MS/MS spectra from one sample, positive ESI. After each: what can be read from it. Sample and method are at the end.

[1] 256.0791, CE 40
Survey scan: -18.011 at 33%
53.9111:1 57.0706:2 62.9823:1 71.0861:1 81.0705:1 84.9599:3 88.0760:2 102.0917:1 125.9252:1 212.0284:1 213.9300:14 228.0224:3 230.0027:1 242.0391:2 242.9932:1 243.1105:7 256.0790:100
Low-mass fragments fit 102.0917 C5H12NO+, 88.0760 C4H10NO+, 71.0861 C5H11+, 57.0706 C4H9+. RT = 509 s

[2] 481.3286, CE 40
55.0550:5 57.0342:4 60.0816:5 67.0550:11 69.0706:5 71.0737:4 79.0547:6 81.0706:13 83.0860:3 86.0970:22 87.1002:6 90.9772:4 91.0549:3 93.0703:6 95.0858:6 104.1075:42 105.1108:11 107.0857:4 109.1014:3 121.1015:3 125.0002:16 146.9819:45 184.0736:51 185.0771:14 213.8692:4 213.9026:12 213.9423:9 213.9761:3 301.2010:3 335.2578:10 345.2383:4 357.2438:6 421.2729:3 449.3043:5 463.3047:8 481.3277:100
Low-mass fragments fit 121.1015 C9H13+, 109.1014 C8H13+, 107.0857 C8H11+, 104.1075 C5H14NO+, 95.0858 C7H11+, 93.0703 C7H9+, 91.0549 C7H7+, 86.0970 C5H12N+, 83.0860 C6H11+, 81.0706 C6H9+, 79.0547 C6H7+, 69.0706 C5H9+, 67.0550 C5H7+, 60.0816 C3H10N+, 57.0342 C3H5O+, 55.0550 C4H7+. Possible markers: 104.1075 (choline). The spectrum may be mixed. RT = 510 s

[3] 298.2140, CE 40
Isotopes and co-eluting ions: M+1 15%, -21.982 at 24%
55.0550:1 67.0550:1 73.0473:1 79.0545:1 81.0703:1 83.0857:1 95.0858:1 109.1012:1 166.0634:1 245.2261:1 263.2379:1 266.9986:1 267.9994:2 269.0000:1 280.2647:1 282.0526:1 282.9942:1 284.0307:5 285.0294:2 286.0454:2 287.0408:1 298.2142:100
Best ion formula, uncertain: C18H29NNaO+. Another ion of the same compound would help confirm this. RT = 510 s

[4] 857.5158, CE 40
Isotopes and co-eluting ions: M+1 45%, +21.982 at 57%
67.0550:7[C5H7+] 69.0705:3 71.0863:2 72.9362:2 79.0547:2 81.0706:9[C6H9+] 95.0859:8[C7H11+] 102.8814:2 107.0853:3 109.1017:4[C8H13+] 203.0534:5[C6H12NaO6+] 214.9729:28[C5H5NaO6P+] 265.0083:3 280.7448:2 282.9822:3 283.0187:100[C6H13NaO9P+] 283.0547:3 300.9613:8 303.0031:2 575.5036:14 597.4845:6 762.0590:3 857.5150:19[C43H79NaO13P+ (precursor)]
Ion C43H79NaO13P+, likely [M+Na]+ of C43H79O13P; structure open. Class: Glycerophospholipids. A better scan would help confirm this. (p = 0.91). RT = 510 s

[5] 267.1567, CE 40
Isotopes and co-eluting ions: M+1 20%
57.0704:1[C4H9+] 69.0706:1[C5H9+] 81.0702:1[C6H9+] 83.0859:1[C6H11+] 93.0702:1[C7H9+] 95.0860:1[C7H11+] 97.1020:1[C7H13+] 107.0499:1[C7H7O+] 136.0609:3 214.2608:1 267.1564:100[C13H24NaO4+ (precursor)]
Ion C13H24NaO4+, likely [M+Na]+ of C13H24O4; structure open. A better scan would help confirm this. (p = 0.74). RT = 510 s.
Candidates for C13H24O4 [M+Na]+, with the chance of each: 0.18 Brassylic acid, O=C(O)CCCCCCCCCCCC(=O)O; 0.04 12-methoxy-12-oxododecanoic acid, COC(=O)CCCCCCCCCCC(=O)O; 0.78 none of these

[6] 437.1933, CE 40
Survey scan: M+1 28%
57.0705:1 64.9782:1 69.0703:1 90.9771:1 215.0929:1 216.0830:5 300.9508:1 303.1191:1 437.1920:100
Low-mass fragments fit 69.0703 C5H9+, 57.0705 C4H9+. RT = 510 s

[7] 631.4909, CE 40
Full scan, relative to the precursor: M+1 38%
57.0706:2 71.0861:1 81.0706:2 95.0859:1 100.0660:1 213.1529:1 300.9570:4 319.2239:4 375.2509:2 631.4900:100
The ion is C37H68NaO6+. RT = 511 s

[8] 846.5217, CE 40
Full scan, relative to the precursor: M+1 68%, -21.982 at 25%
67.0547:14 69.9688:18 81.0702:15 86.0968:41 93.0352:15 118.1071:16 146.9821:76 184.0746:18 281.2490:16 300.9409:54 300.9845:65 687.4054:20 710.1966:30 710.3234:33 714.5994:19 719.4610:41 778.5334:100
Low-mass fragments fit 86.0968 C5H12N+, 81.0702 C6H9+, 67.0547 C5H7+. RT = 511 s

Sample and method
Sample origin: Triticum aestivum
Acquired on: Thermo Q Exactive HF-X Orbitrap
Extract: 80% methanol
Method: positive polarity, C18
Material: grain
Strain: Zhoumai 22
Run details: cultivar: ZM22; sample source: wheat grains
Project: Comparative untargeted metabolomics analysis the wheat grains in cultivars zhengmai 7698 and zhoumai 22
